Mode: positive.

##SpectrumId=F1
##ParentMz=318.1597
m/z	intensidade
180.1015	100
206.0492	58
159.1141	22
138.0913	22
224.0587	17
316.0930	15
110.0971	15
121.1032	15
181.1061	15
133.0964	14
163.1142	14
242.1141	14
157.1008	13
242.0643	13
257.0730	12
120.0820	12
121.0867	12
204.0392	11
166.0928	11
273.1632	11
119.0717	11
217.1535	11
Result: Small ions: 157.1008 C12H13+, 133.0964 C5H13N2O2+, 110.0971 C7H12N+. Eluted at 7.5 min.

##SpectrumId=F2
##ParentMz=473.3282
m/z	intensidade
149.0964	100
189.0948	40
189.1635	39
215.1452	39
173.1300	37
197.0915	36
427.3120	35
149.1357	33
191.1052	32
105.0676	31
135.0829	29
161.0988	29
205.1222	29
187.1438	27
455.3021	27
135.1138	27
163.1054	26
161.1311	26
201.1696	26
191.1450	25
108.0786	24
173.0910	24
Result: Small ions: 149.0964 C10H13O+. Eluted at 7.6 min.

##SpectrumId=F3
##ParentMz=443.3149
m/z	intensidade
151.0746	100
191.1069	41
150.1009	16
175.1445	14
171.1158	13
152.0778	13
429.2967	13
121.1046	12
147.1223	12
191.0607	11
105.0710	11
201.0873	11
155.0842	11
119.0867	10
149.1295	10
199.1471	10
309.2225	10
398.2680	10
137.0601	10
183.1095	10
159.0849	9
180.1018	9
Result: Best ion formula, uncertain: C28H43O4+. Eluted at 7.7 min.
Assigned peaks: 137.0601 C8H9O2+ | 151.0746 C9H11O2+ | 155.0842 C12H11+ | 171.1158 C13H15+ | 191.1069 C12H15O2+ | 199.1471 C15H19+ | 309.2225 C22H29O+ | 429.2967 C27H41O4+ (CH2 lost)

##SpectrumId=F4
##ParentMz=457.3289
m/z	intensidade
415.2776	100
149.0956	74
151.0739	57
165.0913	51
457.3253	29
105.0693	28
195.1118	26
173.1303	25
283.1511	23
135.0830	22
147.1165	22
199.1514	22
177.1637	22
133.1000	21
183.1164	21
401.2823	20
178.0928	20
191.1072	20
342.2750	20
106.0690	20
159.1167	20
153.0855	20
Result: Small ions: 159.1167 C12H15+, 147.1165 C11H15+, 105.0693 C8H9+. Eluted at 7.7 min.

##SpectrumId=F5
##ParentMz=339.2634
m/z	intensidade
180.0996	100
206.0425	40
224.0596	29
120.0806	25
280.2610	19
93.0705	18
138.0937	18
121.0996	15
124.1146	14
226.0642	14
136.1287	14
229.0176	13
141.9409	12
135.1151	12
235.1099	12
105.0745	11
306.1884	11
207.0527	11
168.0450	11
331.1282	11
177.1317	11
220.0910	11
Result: Small ions: 120.0806 C8H10N+, 93.0705 C7H9+. Possible markers: 120.0806 (phenylalanine immonium). Eluted at 7.7 min.

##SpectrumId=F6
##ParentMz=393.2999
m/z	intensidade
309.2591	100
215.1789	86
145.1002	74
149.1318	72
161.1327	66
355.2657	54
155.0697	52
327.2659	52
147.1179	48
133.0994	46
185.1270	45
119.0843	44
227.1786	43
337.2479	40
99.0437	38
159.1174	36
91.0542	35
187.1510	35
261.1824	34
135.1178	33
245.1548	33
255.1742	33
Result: Likely Deoxycholic acid, CC(CCC(=O)O)C1CCC2C3CCC4CC(O)CCC4(C)C3CC(O)C12C or a close isomer (C24H40O4, [M+H]+). Eluted at 7.8 min.

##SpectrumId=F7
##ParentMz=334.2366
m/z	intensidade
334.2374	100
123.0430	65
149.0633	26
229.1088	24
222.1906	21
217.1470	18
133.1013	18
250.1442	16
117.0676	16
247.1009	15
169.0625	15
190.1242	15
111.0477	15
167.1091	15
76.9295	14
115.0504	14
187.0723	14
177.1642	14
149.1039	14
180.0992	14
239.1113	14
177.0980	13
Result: Best ion formula, uncertain: C20H32NO3+. Much of the strong signal is not assigned to this ion. Eluted at 8.0 min.

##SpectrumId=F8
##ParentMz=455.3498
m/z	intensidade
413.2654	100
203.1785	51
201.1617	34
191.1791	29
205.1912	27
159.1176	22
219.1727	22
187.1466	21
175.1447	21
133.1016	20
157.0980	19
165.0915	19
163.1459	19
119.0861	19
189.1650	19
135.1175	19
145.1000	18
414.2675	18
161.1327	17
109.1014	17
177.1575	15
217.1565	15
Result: Ion formula C30H47O3+; adduct and structure open. Eluted at 8.2 min.

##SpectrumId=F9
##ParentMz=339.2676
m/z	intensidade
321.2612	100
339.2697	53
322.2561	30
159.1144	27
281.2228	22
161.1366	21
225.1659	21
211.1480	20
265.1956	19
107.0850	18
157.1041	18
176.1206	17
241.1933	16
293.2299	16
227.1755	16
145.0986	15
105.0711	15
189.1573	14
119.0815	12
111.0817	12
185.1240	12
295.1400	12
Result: Best ion formula, uncertain: C24H35O+. A better scan would help confirm this. Eluted at 8.4 min.

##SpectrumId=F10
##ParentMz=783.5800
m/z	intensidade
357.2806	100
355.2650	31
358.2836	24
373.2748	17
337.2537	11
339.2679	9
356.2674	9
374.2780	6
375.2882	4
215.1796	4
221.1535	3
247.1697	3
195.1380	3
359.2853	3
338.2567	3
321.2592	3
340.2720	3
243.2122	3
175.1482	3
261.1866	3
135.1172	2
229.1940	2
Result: Tentatively CC(CCC(=O)O)C1CCC2C3C(O)CC4CC(OC(=O)CCC(C)C5CCC6C7C(O)CC8CC(O)CCC8(C)C7CC(O)C56C)CCC4(C)C3CCC12C or a related isomer (C48H78O8, [M+H]+). Eluted at 8.4 min.
Assigned peaks: 337.2537 C24H33O+ | 339.2679 C24H35O+ | 355.2650 C24H35O2+ | 357.2806 C24H37O2+ | 373.2748 C24H37O3+ | 375.2882 C24H39O3+
Candidates for C48H78O8 [M+H]+, with the chance of each: CC(CCC(=O)O)C1CCC2C3C(O)CC4CC(OC(=O)CCC(C)C5CCC6C7C(O)CC8CC(O)CCC8(C)C7CC(O)C56C)CCC4(C)C3CCC12C: 0.38 | CC(CCC(=O)OC1CCC2(C)C(C1)CC(O)C1C2CC(O)C2(C)C(C(C)CCC(=O)O)CCC12)C1CCC2C3CCC4CC(O)CCC4(C)C3CC(O)C12C: 0.10 | CC(CCC(=O)OC1CCC2(C)C(C1)CC(O)C1C2CC(O)C2(C)C(C(C)CCC(=O)O)CCC12)C1CCC2C3C(O)CC4CC(O)CCC4(C)C3CCC12C: 0.07 | something else: 0.45

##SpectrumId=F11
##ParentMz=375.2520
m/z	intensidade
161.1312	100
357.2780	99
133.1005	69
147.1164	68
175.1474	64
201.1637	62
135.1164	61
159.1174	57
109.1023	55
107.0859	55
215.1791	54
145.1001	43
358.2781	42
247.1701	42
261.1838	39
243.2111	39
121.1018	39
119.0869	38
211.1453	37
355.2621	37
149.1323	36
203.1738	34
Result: Best ion formula, uncertain: C23H35O4+. Eluted at 8.7 min.
Assigned peaks: 107.0859 C8H11+ | 121.1018 C9H13+ | 133.1005 C10H13+ | 135.1164 C10H15+ | 145.1001 C11H13+ | 147.1164 C11H15+ | 149.1323 C11H17+ | 159.1174 C12H15+ | 161.1312 C12H17+ | 175.1474 C13H19+ | 201.1637 C15H21+ | 215.1791 C16H23+ | 243.2111 C18H27+ | 247.1701 C16H23O2+ | 261.1838 C17H25O2+

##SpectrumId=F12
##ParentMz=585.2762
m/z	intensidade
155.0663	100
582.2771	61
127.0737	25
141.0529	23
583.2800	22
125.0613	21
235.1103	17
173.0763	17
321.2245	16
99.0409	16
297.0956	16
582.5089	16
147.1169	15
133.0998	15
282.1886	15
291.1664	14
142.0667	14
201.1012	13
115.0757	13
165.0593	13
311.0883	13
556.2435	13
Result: Small ions: 147.1169 C11H15+, 115.0757 C6H11O2+. Eluted at 8.9 min.

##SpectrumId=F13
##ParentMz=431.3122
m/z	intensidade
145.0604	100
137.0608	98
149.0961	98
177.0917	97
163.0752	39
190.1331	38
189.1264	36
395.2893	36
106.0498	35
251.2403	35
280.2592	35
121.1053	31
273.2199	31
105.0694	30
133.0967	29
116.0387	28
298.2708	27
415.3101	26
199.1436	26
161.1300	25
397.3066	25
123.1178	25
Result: Tentatively N-3-hydroxy-13-methyl-hexadecanoyl glycyl-serine, CC(C)CCCCCCCCCCCC(O)CC(=O)NCC(=O)NC(CO)C(=O)O or a related isomer (C22H42N2O6, [M+H]+). Likely class: Carboxylic acids and derivatives. A better scan would help confirm this. Eluted at 9.3 min.
Assigned peaks: 105.0694 C8H9+ | 106.0498 C3H8NO3+ | 133.0967 C5H13N2O2+ | 145.0604 C5H9N2O3+ | 149.0961 C10H13O+ | 163.0752 C10H11O2+ | 177.0917 C11H13O2+ | 189.1264 C13H17O+ | 199.1436 C10H19N2O2+ | 273.2199 C19H29O+ | 298.2708 C18H36NO2+ | 395.2893 C22H39N2O4+ (2 H2O lost)
Candidates for C22H42N2O6 [M+H]+, with the chance of each: N-3-hydroxy-13-methyl-hexadecanoyl glycyl-serine, CC(C)CCCCCCCCCCCC(O)CC(=O)NCC(=O)NC(CO)C(=O)O: 0.50 | CCCCCCCCCCCCCCC(O)CC(=O)NCC(=O)NC(CO)C(=O)O (in silico): 0.03 | something else: 0.47

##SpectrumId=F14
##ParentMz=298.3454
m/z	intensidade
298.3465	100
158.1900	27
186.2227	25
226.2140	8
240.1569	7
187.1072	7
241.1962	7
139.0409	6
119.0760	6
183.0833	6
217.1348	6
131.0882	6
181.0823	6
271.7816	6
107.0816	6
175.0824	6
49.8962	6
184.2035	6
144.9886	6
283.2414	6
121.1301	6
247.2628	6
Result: Best ion formula, uncertain: C20H44N+. Eluted at 9.3 min.

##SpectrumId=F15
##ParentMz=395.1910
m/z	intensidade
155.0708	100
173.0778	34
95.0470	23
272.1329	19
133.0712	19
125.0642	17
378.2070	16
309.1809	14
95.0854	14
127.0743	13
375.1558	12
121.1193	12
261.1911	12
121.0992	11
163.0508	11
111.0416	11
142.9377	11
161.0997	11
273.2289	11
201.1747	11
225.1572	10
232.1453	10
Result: Small ions: 95.0854 C7H11+. Eluted at 9.4 min.

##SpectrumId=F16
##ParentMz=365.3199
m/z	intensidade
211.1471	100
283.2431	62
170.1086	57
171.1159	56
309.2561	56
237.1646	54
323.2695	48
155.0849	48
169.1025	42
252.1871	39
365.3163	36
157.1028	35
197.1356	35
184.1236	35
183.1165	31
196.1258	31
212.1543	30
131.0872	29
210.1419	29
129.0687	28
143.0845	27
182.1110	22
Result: Best ion formula, uncertain: C27H41+. Eluted at 9.4 min.
Assigned peaks: 129.0687 C10H9+ | 143.0845 C11H11+ | 155.0849 C12H11+ | 171.1159 C13H15+ | 183.1165 C14H15+ | 211.1471 C16H19+ | 237.1646 C18H21+ | 283.2431 C21H31+ (C6H10 lost) | 309.2561 C23H33+ (C4H8 lost) | 365.3163 C27H41+ precursor
Candidates, with the chance of each: Cc1cc2c(c3c1C(C(C)CCCC(C)C)CC3)CCC1CC(O)CCC21C as [M+H-H2O]+: 0.09 | Cc1c2c(cc3c1CCC1(C)C3CCC1C(C)CCCC(C)C)C=CCC2 as [M+H]+: 0.05 | something else: 0.86

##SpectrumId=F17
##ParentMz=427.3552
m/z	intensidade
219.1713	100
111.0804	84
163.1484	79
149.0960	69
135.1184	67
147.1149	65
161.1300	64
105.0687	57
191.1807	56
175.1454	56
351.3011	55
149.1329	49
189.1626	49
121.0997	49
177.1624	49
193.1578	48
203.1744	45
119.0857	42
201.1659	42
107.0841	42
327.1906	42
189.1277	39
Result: Best ion formula, uncertain: C29H47O2+. Eluted at 9.5 min.

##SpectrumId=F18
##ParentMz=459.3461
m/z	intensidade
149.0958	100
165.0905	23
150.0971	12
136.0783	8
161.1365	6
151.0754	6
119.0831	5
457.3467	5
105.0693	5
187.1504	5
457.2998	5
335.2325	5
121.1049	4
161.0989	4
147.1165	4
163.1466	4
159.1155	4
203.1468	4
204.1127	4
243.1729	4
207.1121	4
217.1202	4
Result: Best ion formula, uncertain: C29H47O4+. Eluted at 9.7 min.
Assigned peaks: 105.0693 C8H9+ | 147.1165 C11H15+ | 149.0958 C10H13O+ | 151.0754 C9H11O2+ | 159.1155 C12H15+ | 163.1466 C12H19+ | 165.0905 C10H13O2+ | 243.1729 C17H23O+

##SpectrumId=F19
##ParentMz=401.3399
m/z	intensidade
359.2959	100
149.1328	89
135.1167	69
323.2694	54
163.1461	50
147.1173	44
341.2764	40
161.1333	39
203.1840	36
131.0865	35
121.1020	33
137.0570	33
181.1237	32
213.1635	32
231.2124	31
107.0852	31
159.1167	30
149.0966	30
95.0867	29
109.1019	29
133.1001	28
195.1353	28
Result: Best ion formula, uncertain: C27H45O2+. Eluted at 9.8 min.
Assigned peaks: 107.0852 C8H11+ | 109.1019 C8H13+ | 121.1020 C9H13+ | 133.1001 C10H13+ | 135.1167 C10H15+ | 147.1173 C11H15+ | 149.0966 C10H13O+ | 149.1328 C11H17+ | 159.1167 C12H15+ | 161.1333 C12H17+ | 213.1635 C16H21+ | 359.2959 C24H39O2+ (C3H6 lost)
Candidates for C27H46O3 [M+H-H2O]+, with the chance of each: CC(C)OC(=O)CCC(C)C1CCC2C3CCC4CC(O)CCC4(C)C3CCC12C: 0.23 | CCCOC(=O)CCC(C)C1CCC2C3CCC4CC(O)CCC4(C)C3CCC12C: 0.06 | CCCOC1CCC2(C)C(CCC3C2CCC2(C)C(C(C)CCC(=O)O)CCC32)C1: 0.03 | something else: 0.68

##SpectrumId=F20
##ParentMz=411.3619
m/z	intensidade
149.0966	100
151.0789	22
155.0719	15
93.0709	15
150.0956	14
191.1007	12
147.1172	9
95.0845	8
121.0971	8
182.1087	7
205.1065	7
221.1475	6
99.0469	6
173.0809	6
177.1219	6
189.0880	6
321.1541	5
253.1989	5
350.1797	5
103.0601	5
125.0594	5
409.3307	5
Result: Best ion formula, uncertain: C29H47O+. Eluted at 9.8 min.
Assigned peaks: 93.0709 C7H9+ | 95.0845 C7H11+ | 147.1172 C11H15+ | 149.0966 C10H13O+

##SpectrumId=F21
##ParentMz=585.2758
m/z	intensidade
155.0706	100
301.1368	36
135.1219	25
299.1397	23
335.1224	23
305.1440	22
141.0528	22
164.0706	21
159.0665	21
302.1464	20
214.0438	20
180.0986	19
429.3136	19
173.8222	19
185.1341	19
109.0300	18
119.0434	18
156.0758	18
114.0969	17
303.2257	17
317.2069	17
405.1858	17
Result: Unknown. Eluted at 9.9 min.

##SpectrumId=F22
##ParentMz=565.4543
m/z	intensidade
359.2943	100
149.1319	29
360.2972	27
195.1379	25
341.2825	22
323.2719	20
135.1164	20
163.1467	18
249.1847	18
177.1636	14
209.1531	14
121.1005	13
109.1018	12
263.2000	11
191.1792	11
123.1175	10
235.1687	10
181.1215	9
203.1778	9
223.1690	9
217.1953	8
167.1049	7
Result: Small ions: 149.1319 C11H17+, 135.1164 C10H15+, 123.1175 C9H15+, 121.1005 C9H13+, 109.1018 C8H13+. Eluted at 10.0 min.

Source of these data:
Listed for the study as a whole: Homo sapiens, Rattus norvegicus
MS platform: maXis
Preparation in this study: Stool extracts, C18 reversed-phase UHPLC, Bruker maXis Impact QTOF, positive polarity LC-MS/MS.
Sample metadata: material: stool; method: C18 RP-UHPLC, positive mode, Bruker maXis Impact
Study: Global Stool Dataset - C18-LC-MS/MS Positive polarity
